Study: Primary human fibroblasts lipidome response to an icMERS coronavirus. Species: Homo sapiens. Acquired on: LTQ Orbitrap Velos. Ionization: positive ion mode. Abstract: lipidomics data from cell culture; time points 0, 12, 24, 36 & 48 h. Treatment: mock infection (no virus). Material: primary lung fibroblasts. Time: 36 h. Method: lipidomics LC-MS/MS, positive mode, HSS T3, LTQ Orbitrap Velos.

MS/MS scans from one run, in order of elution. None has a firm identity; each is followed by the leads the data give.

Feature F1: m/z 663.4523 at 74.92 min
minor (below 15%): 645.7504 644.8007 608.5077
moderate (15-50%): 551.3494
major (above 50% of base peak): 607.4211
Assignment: Ion formula C42H64O4P+; adduct and structure open. A better scan would help confirm this. Much of the strong signal is not assigned to this ion.

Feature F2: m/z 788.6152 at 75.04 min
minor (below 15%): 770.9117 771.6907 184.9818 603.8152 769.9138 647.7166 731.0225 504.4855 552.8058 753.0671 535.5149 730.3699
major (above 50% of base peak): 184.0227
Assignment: Best ion formula, uncertain: C44H87NO8P+. A better scan would help confirm this.

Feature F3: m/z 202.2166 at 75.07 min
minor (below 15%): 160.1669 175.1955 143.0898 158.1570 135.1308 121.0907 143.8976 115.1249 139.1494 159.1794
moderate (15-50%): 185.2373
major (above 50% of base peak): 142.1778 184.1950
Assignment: Best ion formula, uncertain: C12H28NO+. Much of the strong signal is not assigned to this ion.
